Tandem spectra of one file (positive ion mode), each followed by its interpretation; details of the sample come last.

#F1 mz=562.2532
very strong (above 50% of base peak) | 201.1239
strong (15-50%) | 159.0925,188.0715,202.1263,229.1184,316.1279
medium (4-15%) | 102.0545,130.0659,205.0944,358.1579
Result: Low-mass fragments fit 159.0925 C10H11N2+, 130.0659 C9H8N+. Often a marker: 159.0925 (tryptophan immonium); isomers are possible. Eluted at 4.0 min.

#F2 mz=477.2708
very strong (above 50% of base peak) | 477.2711 [C24H37N4O6+ precursor]
strong (15-50%) | 170.0927 [C7H12N3O2+],241.1305 [C10H17N4O3+]
medium (4-15%) | 153.0674,195.1379 [C12H19O2+],197.1401 [C9H17N4O+],433.2815 [C23H37N4O4+ (loss of CO2)]
weak (below 4%) | 126.1008,242.1316,420.2008 [C20H28N4O6+•]
Result: Likely formula C24H36N4O6 ([M+H]+, ion C24H37N4O6+). (p = 0.71). Eluted at 4.3 min.

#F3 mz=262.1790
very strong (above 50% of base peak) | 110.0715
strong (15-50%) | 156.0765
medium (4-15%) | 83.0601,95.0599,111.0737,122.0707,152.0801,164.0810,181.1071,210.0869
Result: Not annotated. Eluted at 4.7 min.

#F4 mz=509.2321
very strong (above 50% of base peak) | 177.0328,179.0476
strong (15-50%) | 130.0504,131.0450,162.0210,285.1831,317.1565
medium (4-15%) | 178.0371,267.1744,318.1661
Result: Low-mass fragments fit 130.0504 C5H8NO3+. Eluted at 4.8 min.

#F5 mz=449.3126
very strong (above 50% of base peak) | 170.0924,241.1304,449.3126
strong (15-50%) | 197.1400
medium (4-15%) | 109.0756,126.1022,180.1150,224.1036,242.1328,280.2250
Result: Low-mass fragments fit 170.0924 C7H12N3O2+, 126.1022 C6H12N3+. Eluted at 5.7 min.

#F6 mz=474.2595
very strong (above 50% of base peak) | 431.2167 [C19H37NaO7P+ (loss of C2H5N)]
strong (15-50%) | 311.2593 [C19H35O3+],432.2234
medium (4-15%) | 120.9661,195.0032 [C3H9NaO6P+],312.2648,351.2505 [C19H36NaO4+],413.2069 [C19H35NaO6P+ (loss of C2H7NO)],447.1805,474.2610 [C21H42NNaO7P+ precursor]
Result: Tentatively the lipid LPE 16:1 (C21H42NO7P, [M+Na]+). (p = 0.52). Eluted at 6.5 min.

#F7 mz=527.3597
very strong (above 50% of base peak) | 241.1292 [C10H17N4O3+],527.3595 [C30H47N4O4+ precursor]
strong (15-50%) | 170.0931 [C7H12N3O2+],197.1381,435.1887
medium (4-15%) | 153.0660 [C7H9N2O2+],180.1124,198.9754,224.1042 [C10H14N3O3+],483.3697 [C29H47N4O2+ (loss of CO2)]
Result: Likely formula C30H46N4O4 ([M+H]+, ion C30H47N4O4+). (p = 0.89). Eluted at 6.6 min.
Ranked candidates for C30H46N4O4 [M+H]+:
- CCCCCC=CCC=CCC=CCC=CCCCC(=O)NCCC(=O)NC(Cc1cncn1C)C(=O)O (in silico): 19%
- other: 81%

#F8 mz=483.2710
very strong (above 50% of base peak) | 311.2582 [C19H35O3+]
strong (15-50%) | 312.2622
medium (4-15%) | 98.9844 [H4O4P+],135.1163 [C10H15+],155.0107 [C3H8O5P+],173.0212 [C3H10O6P+]
weak (below 4%) | 109.1014,121.1004,184.0759,237.2230
Result: Tentatively the lipid LPG 16:1 (C22H43O9P, [M+H]+). (p = 0.52). Eluted at 6.6 min.

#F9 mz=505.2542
very strong (above 50% of base peak) | 195.0025 [C3H9NaO6P+],311.2586 [C19H35O3+],503.3584,505.2534 [C22H43NaO9P+ precursor]
strong (15-50%) | 170.0924,176.9916,241.1305,269.0427,312.2635,413.2086
Result: Tentatively the lipid LPG 16:1 (C22H43O9P, [M+Na]+). Another ion of the same compound would help confirm this. (p = 0.92). Eluted at 6.6 min.

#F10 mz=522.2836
very strong (above 50% of base peak) | 337.2747 [C21H37O3+]
strong (15-50%) | 338.2784
medium (4-15%) | 88.0395 [C3H6NO2+],95.0857 [C7H11+],98.9842 [H4O4P+],155.0106 [C3H8O5P+],173.0213 [C3H10O6P+],263.2380 [C18H31O+],350.2695 [C21H36NO3+]
weak (below 4%) | 123.1167
Result: Probably LPS 18:2, C24H44NO9P, as [M+H]+. (p = 0.72). Eluted at 6.6 min.

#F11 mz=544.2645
very strong (above 50% of base peak) | 457.2344
strong (15-50%) | 207.9993 [C3H8NNaO6P+],337.2753 [C21H37O3+],439.2232 [C21H37NaO6P+],458.2355,544.2665 [C24H44NNaO9P+ precursor]
medium (4-15%) | 120.9659,195.0043,361.2719 [C21H38NaO3+],377.2701 [C23H37O4+]
Result: Tentatively the lipid LPS 18:2 (C24H44NO9P, [M+Na]+). (p = 0.64). Eluted at 6.6 min.

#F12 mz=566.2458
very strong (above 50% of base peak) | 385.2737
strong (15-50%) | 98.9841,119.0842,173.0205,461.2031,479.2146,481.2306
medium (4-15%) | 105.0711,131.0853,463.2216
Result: Low-mass fragments fit 131.0853 C10H11+. Eluted at 6.7 min.

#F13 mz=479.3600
very strong (above 50% of base peak) | 241.1295 [C10H17N4O3+],479.3603 [C26H47N4O4+ precursor]
strong (15-50%) | 170.0918 [C7H12N3O2+],197.1395 [C9H17N4O+],224.1020
medium (4-15%) | 126.1021 [C6H12N3+],153.0660 [C7H9N2O2+],184.0740,242.1357,435.3658
Result: [M+H]+ of C26H46N4O4; probably CCCCCCCCCCCCCCCC(=O)NCCC(=O)NC(Cc1cncn1C)C(=O)O or a near isomer. Likely class: Carboxylic acids and derivatives. (p = 0.76). Eluted at 6.7 min.
Ranked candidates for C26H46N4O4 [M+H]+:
- CCCCCCCCCCCCCCCC(=O)NCCC(=O)NC(Cc1cncn1C)C(=O)O: 76%
- other: 24%

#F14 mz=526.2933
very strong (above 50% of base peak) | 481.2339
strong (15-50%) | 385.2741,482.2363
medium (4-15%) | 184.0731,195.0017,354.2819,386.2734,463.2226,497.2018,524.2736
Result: The ion is C27H45NO7P+. This scan alone may not settle the call. Eluted at 6.8 min.

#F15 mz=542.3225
very strong (above 50% of base peak) | 184.0737,483.2488 [C23H41NaO7P+ (loss of C3H9N)]
strong (15-50%) | 104.1070 [C5H14NO+],146.9819 [C2H5NaO4P+],484.2520,542.3231 [C26H50NNaO7P+ precursor]
medium (4-15%) | 86.0968 [C5H12N+],124.9998,337.2745 [C21H37O3+],526.3293
Result: Probably LPC 18:2, C26H50NO7P, as [M+Na]+. (p = 0.81). Eluted at 6.8 min.

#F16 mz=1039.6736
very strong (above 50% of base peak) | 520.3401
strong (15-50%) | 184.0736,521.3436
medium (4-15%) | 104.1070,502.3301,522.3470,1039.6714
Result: Best ion formula, uncertain: C52H101N2O14P2+. Much of the strong signal is not assigned to this ion. Eluted at 6.8 min.

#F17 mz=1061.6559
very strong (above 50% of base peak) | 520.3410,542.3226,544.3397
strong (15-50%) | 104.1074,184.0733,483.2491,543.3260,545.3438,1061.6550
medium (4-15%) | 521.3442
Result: Best ion formula, uncertain: C52H100N2NaO14P2+. Much of the strong signal is not assigned to this ion. Eluted at 6.8 min.

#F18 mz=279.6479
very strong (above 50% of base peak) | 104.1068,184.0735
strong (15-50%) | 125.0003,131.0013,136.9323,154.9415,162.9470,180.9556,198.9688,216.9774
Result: No annotation. Eluted at 6.8 min.

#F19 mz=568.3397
very strong (above 50% of base peak) | 184.0739 [C5H15NO4P+],507.2486
strong (15-50%) | 104.1070 [C5H14NO+],568.3377 [C30H51NO7P+ precursor]
medium (4-15%) | 86.0949,125.0005 [C2H6O4P+],146.9818,508.2532,550.3283 [C30H49NO6P+ (loss of H2O)],566.3193
Result: Probably LPC 22:6, C30H50NO7P, as [M+H]+. This scan alone may not settle the call. (p = 0.79). Eluted at 6.8 min.

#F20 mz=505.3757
very strong (above 50% of base peak) | 241.1298 [C10H17N4O3+],505.3750 [C28H49N4O4+ precursor]
strong (15-50%) | 170.0923 [C7H12N3O2+]
medium (4-15%) | 109.0764 [C6H9N2+],126.1030 [C6H12N3+],153.0658 [C7H9N2O2+],180.1145,197.1399 [C9H17N4O+],224.1026 [C10H14N3O3+],242.1324
Result: [M+H]+ of C28H48N4O4; a weak lead is CCCCCCCCC=CCCCCCCCC(=O)NCCC(=O)NC(Cc1cncn1C)C(=O)O or something close to it. Likely class: Carboxylic acids and derivatives. (p = 0.69). Eluted at 6.9 min.
Ranked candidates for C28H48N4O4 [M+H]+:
- CCCCCCCCC=CCCCCCCCC(=O)NCCC(=O)NC(Cc1cncn1C)C(=O)O: 69%
- other: 31%

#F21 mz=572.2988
very strong (above 50% of base peak) | 184.0736 [C5H15NO4P+],387.2906 [C25H39O3+]
strong (15-50%) | 98.9840 [H4O4P+],104.1075 [C5H14NO+],173.0208 [C3H10O6P+],388.2943,570.3563
medium (4-15%) | 88.0399 [C3H6NO2+],131.0849 [C10H11+],133.0996
Result: Tentatively the lipid LPS 22:5 (C28H46NO9P, [M+H]+). (p = 0.54). Eluted at 6.9 min.

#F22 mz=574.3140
very strong (above 50% of base peak) | 184.0739 [C5H15NO4P+],389.3050 [C25H41O3+]
strong (15-50%) | 173.0206 [C3H10O6P+],315.2699 [C22H35O+],390.3099
medium (4-15%) | 98.9847 [H4O4P+],104.1071 [C5H14NO+],185.0757,402.2991,571.3597
Result: Tentatively the lipid LPS 22:4 (C28H48NO9P, [M+H]+). (p = 0.60). Eluted at 7.1 min.

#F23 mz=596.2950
very strong (above 50% of base peak) | 509.2647 [C25H43NaO7P+ (loss of C3H5NO2)]
strong (15-50%) | 207.9981 [C3H8NNaO6P+],389.3052 [C25H41O3+],491.2547,510.2685,534.2697,596.2964 [C28H48NNaO9P+ precursor]
medium (4-15%) | 195.0038 [C3H9NaO6P+],429.2976,593.3415
Result: Tentatively the lipid LPS 22:4 (C28H48NO9P, [M+Na]+). (p = 0.53). Eluted at 7.1 min.

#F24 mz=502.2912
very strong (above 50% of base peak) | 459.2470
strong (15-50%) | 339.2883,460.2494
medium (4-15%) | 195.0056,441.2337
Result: The ion is C23H46NNaO7P+. Eluted at 7.1 min.

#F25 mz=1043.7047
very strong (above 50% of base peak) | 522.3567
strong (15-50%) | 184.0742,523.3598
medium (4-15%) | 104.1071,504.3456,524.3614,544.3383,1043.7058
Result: The ion is C52H105N2O14P2+. Much of the strong signal is not assigned to this ion. Eluted at 7.2 min.

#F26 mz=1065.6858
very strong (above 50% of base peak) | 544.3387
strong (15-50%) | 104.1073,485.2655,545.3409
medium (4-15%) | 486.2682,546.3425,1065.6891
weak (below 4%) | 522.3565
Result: The ion is C52H104N2NaO14P2+. Much of the strong signal is not assigned to this ion. Eluted at 7.2 min.

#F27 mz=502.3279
very strong (above 50% of base peak) | 443.2538 [C21H41NaO6P+ (loss of C3H9N)]
strong (15-50%) | 104.1070 [C5H14NO+],444.2581
medium (4-15%) | 86.0971 [C5H12N+],146.9821 [C2H5NaO4P+],445.2614,502.3298 [C24H50NNaO6P+ precursor]
Result: Likely formula C24H50NO6P ([M+Na]+, ion C24H50NNaO6P+). Likely class: Glycerophospholipids. (p = 0.99). Eluted at 7.2 min.

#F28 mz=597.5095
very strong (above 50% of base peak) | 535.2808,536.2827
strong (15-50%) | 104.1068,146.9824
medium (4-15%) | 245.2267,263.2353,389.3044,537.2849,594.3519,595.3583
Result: Best ion formula, uncertain: C36H69O6+. This scan alone may not settle the call. Much of the strong signal is not assigned to this ion. Eluted at 7.3 min.

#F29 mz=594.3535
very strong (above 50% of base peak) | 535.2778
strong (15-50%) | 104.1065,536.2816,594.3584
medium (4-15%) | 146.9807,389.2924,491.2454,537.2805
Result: The ion is C30H54NNaO7P+. Another ion of the same compound would help confirm this. Eluted at 7.3 min.

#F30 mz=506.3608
very strong (above 50% of base peak) | 184.0729 [C5H15NO4P+],506.3615 [C26H53NO6P+ precursor]
strong (15-50%) | 104.1080 [C5H14NO+],124.9995 [C2H6O4P+],181.0256 [C5H10O5P+],240.1009 [C8H19NO5P+]
medium (4-15%) | 86.0970 [C5H12N+],166.0619
weak (below 4%) | 105.1101,185.0748
Result: Tentatively the lipid LPC O-18:2 (C26H52NO6P, [M+H]+). (p = 0.51). Eluted at 7.3 min.

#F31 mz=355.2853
very strong (above 50% of base peak) | 81.0707 [C6H9+],95.0856 [C7H11+],109.1013 [C8H13+],245.2262 [C18H29+],263.2373 [C18H31O+ (loss of C3H8O3)]
strong (15-50%) | 107.0864 [C8H11+],121.1008 [C9H13+],123.1165 [C9H15+],133.1007 [C10H13+],147.1170 [C11H15+]
Result: Likely formula C21H38O4 ([M+H]+, ion C21H39O4+). (p = 0.95). Eluted at 8.1 min.

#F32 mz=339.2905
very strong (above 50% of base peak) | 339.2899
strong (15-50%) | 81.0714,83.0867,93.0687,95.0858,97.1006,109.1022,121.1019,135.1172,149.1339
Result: The ion is C21H39O3+. This scan alone may not settle the call. Eluted at 8.6 min.

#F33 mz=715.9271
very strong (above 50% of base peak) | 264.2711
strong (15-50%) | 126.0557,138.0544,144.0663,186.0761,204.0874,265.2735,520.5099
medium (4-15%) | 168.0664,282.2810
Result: Low-mass fragments fit 168.0664 C8H10NO3+, 144.0663 C6H10NO3+, 126.0557 C6H8NO2+. Eluted at 9.3 min.

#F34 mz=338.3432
very strong (above 50% of base peak) | 83.0857 [C6H11+],95.0853 [C7H11+],97.1017 [C7H13+],107.0864 [C8H11+],111.0805 [C7H11O+],114.0916 [C6H12NO+],121.1017 [C9H13+],135.1171 [C10H15+],149.1329 [C11H17+],338.3434 [C22H44NO+ precursor]
Result: Likely formula C22H43NO ([M+H]+, ion C22H44NO+). Likely class: Fatty Acyls. (p = 0.96). Eluted at 9.7 min.

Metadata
Source given for the study: food metagenome
MS platform: maXis
Strain: Empire brand, raised without antibiotics
Extract: ethanol-water (19:1)
Method: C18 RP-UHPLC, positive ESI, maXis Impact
Material: ground meat
Project: Sytem wide MS class 2018 Food group 1 meat
Keywords: meat, food, GFOP
Repository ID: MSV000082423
